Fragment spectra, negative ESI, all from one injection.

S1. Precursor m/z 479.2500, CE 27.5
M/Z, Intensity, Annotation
59.0138, 100, C2H3O2-
Result: Ion formula probably C22H39O11-.

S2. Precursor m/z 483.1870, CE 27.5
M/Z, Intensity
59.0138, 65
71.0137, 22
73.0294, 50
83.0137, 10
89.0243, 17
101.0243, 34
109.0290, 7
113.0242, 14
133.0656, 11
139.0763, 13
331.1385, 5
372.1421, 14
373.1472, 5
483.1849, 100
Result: By mass alone: 113.0242 C5H5O3-, 101.0243 C4H5O3-, 89.0243 C3H5O3-, 83.0137 C4H3O2-, 73.0294 C3H5O2-, 71.0137 C3H3O2-, 59.0138 C2H3O2-. Often a marker: 113.0242 (hexuronic acid or hexose fragment), 89.0243 (lactate); isomers are possible.

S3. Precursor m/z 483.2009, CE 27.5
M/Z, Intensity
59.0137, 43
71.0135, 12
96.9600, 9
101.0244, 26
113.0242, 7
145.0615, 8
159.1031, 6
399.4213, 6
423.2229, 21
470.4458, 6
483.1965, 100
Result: By mass alone: 159.1031 C8H15O3-, 113.0242 C5H5O3-, 101.0244 C4H5O3-, 71.0135 C3H3O2-, 59.0137 C2H3O2-. Often a marker: 113.0242 (hexuronic acid or hexose fragment); isomers are possible.

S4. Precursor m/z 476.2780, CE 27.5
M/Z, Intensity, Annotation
78.9589, 100, O3P-
96.9694, 8, H2O4P-
152.9957, 29, C3H6O5P-
171.0064, 38, C3H8O6P-
476.2782, 75, precursor
Result: [M-H]- of C23H44NO7P; probably GP-NAE 18:2, CCCCCC=CCC=CCCCCCCCC(=O)NCCOP(=O)(O)OCC(O)CO or a near isomer. Class: Glycerophospholipids.
Chance of each structure for C23H44NO7P [M-H]-: GP-NAE 18:2, CCCCCC=CCC=CCCCCCCCC(=O)NCCOP(=O)(O)OCC(O)CO (0.78); other (0.22)

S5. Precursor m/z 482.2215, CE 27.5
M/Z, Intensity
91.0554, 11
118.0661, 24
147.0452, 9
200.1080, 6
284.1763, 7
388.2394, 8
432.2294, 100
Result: Candidate ion formulas, none certain: C27H33ClN3O3-, score 0.08. By mass alone: 118.0661 C8H8N-, 91.0554 C7H7-.

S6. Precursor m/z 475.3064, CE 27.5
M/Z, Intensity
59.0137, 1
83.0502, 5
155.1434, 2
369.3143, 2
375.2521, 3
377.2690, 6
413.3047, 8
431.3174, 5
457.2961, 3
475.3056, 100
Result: C28H43O6-; most likely C28H44O6 as [M-H]-. No structure assigned.

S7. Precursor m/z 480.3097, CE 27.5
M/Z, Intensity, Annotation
78.9591, 10, O3P-
224.0692, 7, C7H15NO5P-
255.2329, 100, C16H31O2-
480.3097, 43, precursor
Result: C23H47NO7P-; most likely C23H48NO7P as [M-H]-. No structure assigned. Class: Glycerophospholipids.
Chance of each structure for C23H48NO7P [M-H]-: CCCCCCCCCCCCCCCC(=O)OCC(O)COP(=O)(O)OCCN(C)C (0.30); other (0.70)

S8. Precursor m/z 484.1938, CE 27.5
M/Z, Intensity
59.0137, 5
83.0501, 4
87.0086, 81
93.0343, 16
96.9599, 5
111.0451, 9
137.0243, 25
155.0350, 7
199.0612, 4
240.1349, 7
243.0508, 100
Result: By mass alone: 137.0243 C7H5O3-, 111.0451 C6H7O2-, 93.0343 C6H5O-, 87.0086 C3H3O3-, 59.0137 C2H3O2-. Often a marker: 137.0243 (hydroxybenzoate), 93.0343 (phenolate); isomers are possible.

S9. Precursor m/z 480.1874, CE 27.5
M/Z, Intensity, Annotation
72.0089, 10, C2H2NO2-
96.9599, 13, 
147.0451, 39, C9H7O2-
164.0715, 100, C9H10NO2-
Result: Ion formula probably C23H30NO10-.
Chance of each structure for C21H27NO8 [M+CH3COO]-: CCOC(=O)c1ccc(NC(=O)C2OC3OC(C)(C)OC3C3OC(C)(C)OC23)cc1 (0.16); other (0.84)

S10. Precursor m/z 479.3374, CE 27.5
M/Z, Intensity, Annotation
50.0022, 1, 
101.0610, 2, C5H9O2-
116.9283, 2, 
152.9949, 2, 
279.8856, 2, 
358.0774, 2, 
461.3289, 29, C28H45O5- (H2O lost)
479.3381, 100, precursor
Result: C28H47O6-; most likely C28H48O6 as [M-H]-. No structure assigned.

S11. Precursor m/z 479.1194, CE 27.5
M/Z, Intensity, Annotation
75.0368, 9, 
96.9597, 12, 
107.0498, 17, C7H7O-
133.0659, 13, C9H9O-
143.8370, 10, 
149.0609, 21, C9H9O2-
177.0555, 45, C10H9O3-
179.0344, 83, C9H7O4-
193.8237, 8, 
239.0555, 100, 
286.8943, 12, 
297.7877, 9, 
Result: Ion formula probably C22H23O12-.

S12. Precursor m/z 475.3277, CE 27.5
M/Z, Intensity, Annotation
59.0138, 100, C2H3O2-
91.0399, 5, C3H7O3-
97.0658, 18, C6H9O-
169.1237, 5, C10H17O2-
243.1956, 12, 
341.2695, 47, C20H37O4-
475.3259, 6, precursor
Result: Ion formula probably C25H47O8-.

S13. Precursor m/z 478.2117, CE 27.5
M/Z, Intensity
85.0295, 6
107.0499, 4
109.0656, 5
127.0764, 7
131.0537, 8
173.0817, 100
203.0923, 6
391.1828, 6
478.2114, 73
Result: By mass alone: 127.0764 C7H11O2-, 85.0295 C4H5O2-.

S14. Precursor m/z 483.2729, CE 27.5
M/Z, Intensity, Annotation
152.9956, 10, C3H6O5P-
255.2328, 100, C16H31O2-
483.2728, 37, precursor
Result: Tentatively the lipid LPG 16:0 (C22H45O9P, [M-H]-).

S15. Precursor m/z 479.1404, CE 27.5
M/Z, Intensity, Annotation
59.0138, 6, C2H3O2-
89.0243, 5, C3H5O3-
96.9600, 6, 
139.0036, 9, 
140.0114, 75, C6H4O4-•
154.0269, 6, 
155.0349, 100, C7H7O4-
195.0664, 7, C10H11O4-
323.0999, 5, C12H19O10-
479.1404, 46, precursor
Result: C19H27O14-; most likely C19H28O14 as [M-H]-. No structure assigned.

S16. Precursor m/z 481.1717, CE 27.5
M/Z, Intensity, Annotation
241.0501, 31, C14H9O4-
256.0739, 77, C15H12O4-•
271.0974, 100, C16H15O4-
319.1180, 35, 
Result: C23H29O11-; most likely C23H30O11 as [M-H]-. No structure assigned. Class: Stilbenes.
Chance of each structure for C23H30O11 [M-H]-: COc1cc(C(CO)C(O)c2ccc(OC3OC(CO)C(O)C(O)C3O)c(OC)c2)ccc1O (0.19); COc1cc(C(O)C(CO)c2ccc(OC3OC(CO)C(O)C(O)C3O)c(OC)c2)ccc1O (in silico) (0.07); other (0.74)

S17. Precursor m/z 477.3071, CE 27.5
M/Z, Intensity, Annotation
59.0138, 100, C2H3O2-
105.9182, 9, 
343.2488, 66, C19H35O5-
388.6596, 9, 
Result: Ion formula probably C24H45O9-.

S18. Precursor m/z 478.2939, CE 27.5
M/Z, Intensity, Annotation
81.0399, 6, 
83.0470, 6, 
281.2483, 100, C18H33O2-
284.1234, 8, 
478.2925, 48, precursor
Result: Probably LPE 18:1, C23H46NO7P, as [M-H]-.

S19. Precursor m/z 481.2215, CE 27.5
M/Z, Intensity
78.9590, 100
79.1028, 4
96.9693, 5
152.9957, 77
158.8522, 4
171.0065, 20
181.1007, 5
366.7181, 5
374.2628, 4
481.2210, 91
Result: Candidate ion formulas, none certain: C21H38O10P-, score 0.80. If right, neutral C21H39O10P, [M-H]-. If C21H38O10P-: fragment formulas: 181.1007 C7H18O3P-, 171.0065 C3H8O6P-, 152.9957 C3H6O5P-, 96.9693 H2O4P-, 78.9590 O3P-.

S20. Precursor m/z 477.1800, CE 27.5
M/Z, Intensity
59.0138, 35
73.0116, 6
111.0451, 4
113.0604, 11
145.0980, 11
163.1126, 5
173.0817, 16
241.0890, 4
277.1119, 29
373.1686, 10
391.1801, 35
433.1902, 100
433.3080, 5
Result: Candidate ion formulas, none certain: C21H33O10S-, score 0.52. If right, neutral C21H34O10S, [M-H]-. If C21H33O10S-: fragments: 433.1902 C20H33O8S-, 391.1801 C18H31O7S-, 373.1686 C18H29O6S-, 277.1119 C12H21O5S-, 173.0817 C8H13O4-, 163.1126 C11H15O-, 113.0604 C6H9O2-, 111.0451 C6H7O2-, 73.0116 C3H5S-, 59.0138 C2H3O2-. Losses from the precursor: CO2 to 433.1902, C3H2O3 to 391.1801.

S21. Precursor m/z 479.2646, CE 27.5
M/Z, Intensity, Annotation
59.0138, 44, C2H3O2-
95.9594, 5, 
145.0294, 61, C9H5O2-
163.0401, 7, C9H7O3-
227.7474, 6, 
301.2137, 5, 
328.9689, 6, 
343.2275, 32, C22H31O3-
343.8460, 6, 
345.2063, 100, 
369.2063, 52, 
405.2327, 6, 
461.2537, 24, C26H37O7- (H2O lost)
479.2659, 60, precursor
Result: Ion formula probably C26H39O8-.

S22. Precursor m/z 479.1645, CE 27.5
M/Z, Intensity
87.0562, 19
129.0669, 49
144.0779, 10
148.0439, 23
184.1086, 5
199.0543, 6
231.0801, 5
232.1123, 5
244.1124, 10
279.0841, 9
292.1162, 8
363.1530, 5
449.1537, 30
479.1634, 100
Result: Losses from the precursor: CH2O to 449.1537. By mass alone: 144.0779 C5H10N3O2-, 129.0669 C5H9N2O2-, 87.0562 C3H7N2O-.

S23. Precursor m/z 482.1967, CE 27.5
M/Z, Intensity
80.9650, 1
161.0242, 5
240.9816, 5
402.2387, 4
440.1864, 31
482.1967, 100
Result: Candidate ion formulas, none certain: C22H32N3O7S-, score 0.25. Losses from the precursor: C2H2O to 440.1864.

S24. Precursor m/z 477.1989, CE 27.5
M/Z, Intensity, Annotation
59.0138, 100, C2H3O2-
71.0135, 9, C3H3O2-
89.0244, 7, C3H5O3-
100.9333, 5, 
101.0243, 7, C4H5O3-
103.0034, 9, C3H3O4-
116.9284, 27, 
117.9284, 15, 
118.9262, 14, 
193.1235, 5, C12H17O2-
373.1869, 8, C18H29O8-
433.2063, 8, 
Result: Ion formula probably C21H33O12-.

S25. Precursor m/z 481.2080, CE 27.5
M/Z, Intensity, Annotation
59.0138, 100, C2H3O2-
Result: Ion formula probably C24H33O10-.

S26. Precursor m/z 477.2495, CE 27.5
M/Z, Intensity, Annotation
261.0449, 4, 
304.8531, 5, 
314.1883, 6, 
315.1969, 100, C20H27O3-
477.2499, 48, precursor
Result: C26H37O8-; most likely C26H38O8 as [M-H]-. No structure assigned.

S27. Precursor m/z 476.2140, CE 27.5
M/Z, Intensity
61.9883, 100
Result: Candidate ion formulas, none certain: C21H34NO11-, score 0.84.

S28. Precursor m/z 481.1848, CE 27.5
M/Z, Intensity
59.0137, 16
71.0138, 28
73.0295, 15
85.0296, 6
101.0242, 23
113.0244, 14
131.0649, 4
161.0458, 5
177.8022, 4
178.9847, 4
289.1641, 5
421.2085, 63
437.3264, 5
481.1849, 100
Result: By mass alone: 161.0458 C6H9O5-, 113.0244 C5H5O3-, 101.0242 C4H5O3-, 85.0296 C4H5O2-, 73.0295 C3H5O2-, 71.0138 C3H3O2-, 59.0137 C2H3O2-. Often a marker: 113.0244 (hexuronic acid or hexose fragment); isomers are possible.

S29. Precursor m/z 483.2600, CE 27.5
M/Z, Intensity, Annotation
59.0138, 100, C2H3O2-
Result: Ion formula probably C25H39O9-.

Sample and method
Source given for the study: Selaginella moellendorffii
Instrument: Q Exactive
Project: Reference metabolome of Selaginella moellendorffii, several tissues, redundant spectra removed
